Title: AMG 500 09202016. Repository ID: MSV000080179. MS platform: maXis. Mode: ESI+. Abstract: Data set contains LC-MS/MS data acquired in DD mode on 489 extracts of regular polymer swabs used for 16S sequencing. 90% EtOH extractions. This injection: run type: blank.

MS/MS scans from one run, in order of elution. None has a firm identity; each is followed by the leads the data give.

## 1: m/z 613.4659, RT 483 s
above 50% of base peak	239.0533 [C11H11O6+],241.0710 [C11H13O6+]
10-50%	149.0618,151.0346,177.0527,179.0323,195.0648 [C10H11O4+],197.0787,221.0408,223.0605 [C11H11O5+],295.1182 [C15H19O6+],297.1318 [C15H21O6+],313.1309,425.2486
below 10%	141.0549 [C7H9O3+],167.0685,169.0470,242.0728,296.1228,298.1412,369.1913,371.2055 [C19H31O7+]
ID: C35H65O8+; most likely C35H64O8 as [M+H]+. No structure assigned. (p = 0.76)

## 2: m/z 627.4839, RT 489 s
above 50% of base peak	213.0754 [C10H13O5+]
10-50%	139.0752 [C8H11O2+],167.0699 [C9H11O3+],229.0704 [C10H13O6+]
below 10%	121.0639 [C8H9O+],123.0819,137.0607,140.0765,147.0456,149.0617,153.0548,165.0534,185.0808 [C9H13O4+],193.0513,211.0602 [C10H11O5+],214.0797,230.0735,325.2023,341.1976 [C18H29O6+],343.2180,455.3372 [C26H47O6+ (loss of C10H20O2)]
ID: Best ion formula, uncertain: C36H67O8+. (p = 0.53)

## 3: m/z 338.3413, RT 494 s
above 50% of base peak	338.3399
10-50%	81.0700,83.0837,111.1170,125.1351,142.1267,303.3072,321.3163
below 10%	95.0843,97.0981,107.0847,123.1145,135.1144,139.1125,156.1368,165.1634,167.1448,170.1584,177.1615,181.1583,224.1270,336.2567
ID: Ion formula C22H44NO+; adduct and structure open.

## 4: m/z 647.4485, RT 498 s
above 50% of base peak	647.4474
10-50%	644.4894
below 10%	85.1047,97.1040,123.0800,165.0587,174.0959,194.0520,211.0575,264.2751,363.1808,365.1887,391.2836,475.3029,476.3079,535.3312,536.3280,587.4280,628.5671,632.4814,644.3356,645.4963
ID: Losses from the precursor: C2H4O2 to 587.4280. No formula scored well. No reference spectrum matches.

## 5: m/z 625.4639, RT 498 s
above 50% of base peak	211.0598 [C10H11O5+],622.0309
10-50%	137.0602 [C8H9O2+],193.0477,229.0695,540.0074
below 10%	87.0443 [C4H7O2+],119.0472 [C6H8NaO+],138.0645,149.0573 [C7H10NaO2+],185.9436,208.9155,213.0748 [C10H13O5+],245.9408,247.9325,265.9415,268.1149,323.1841,329.9640,331.9490,393.9668,623.0410
ID: C34H66NaO8+; most likely C34H66O8 as [M+Na]+. No structure assigned. This ion alone may not settle the call. (p = 0.81)

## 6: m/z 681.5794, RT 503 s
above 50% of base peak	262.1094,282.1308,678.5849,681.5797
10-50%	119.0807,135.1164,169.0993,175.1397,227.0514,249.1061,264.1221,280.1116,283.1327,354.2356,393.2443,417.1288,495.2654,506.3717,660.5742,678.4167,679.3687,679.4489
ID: No formula scored well. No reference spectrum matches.

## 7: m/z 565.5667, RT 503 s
above 50% of base peak	282.2792 [C18H36NO+],299.3051 [C18H39N2O+],310.3131,565.5655 [precursor]
10-50%	281.2953 [C18H37N2+],283.2823,309.3253 [C20H41N2+],311.3119,327.3370 [C20H43N2O+]
below 10%	140.9142,223.0993,238.1073,240.1586,282.2305,328.3441,352.2944,354.3061,459.3011,547.3607,547.5635,562.3286,563.4496
ID: [M+H]+ of C36H72N2O2; probably N-[2-(hexadecanoylamino)ethyl]octadecanamide, CCCCCCCCCCCCCCCCCC(=O)NCCNC(=O)CCCCCCCCCCCCCCC or a near isomer. (p = 0.71).
Ranked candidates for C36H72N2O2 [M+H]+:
  N-[2-(hexadecanoylamino)ethyl]octadecanamide, CCCCCCCCCCCCCCCCCC(=O)NCCNC(=O)CCCCCCCCCCCCCCC (0.71)
  something else (0.29)

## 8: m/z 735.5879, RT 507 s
above 50% of base peak	391.2588 [C22H35N2O4+],521.3948 [C30H53N2O5+],735.5894 [precursor]
10-50%	177.1387 [C11H17N2+],205.1342 [C12H17N2O+],251.1399 [C13H19N2O3+],279.1336 [C14H19N2O4+],297.1414,392.2634,409.2704 [C22H37N2O5+],410.2730,522.3980,605.4537 [C35H61N2O6+ (loss of C8H18O)]
below 10%	223.1441 [C12H19N2O2+],280.1344,335.2691 [C20H35N2O2+],363.2658,381.2766,523.4024,539.4041 [C30H55N2O6+ (loss of C13H24O)],623.4670,651.5355
ID: C43H79N2O7+; most likely C43H78N2O7 as [M+H]+. No structure assigned. (p = 0.78)
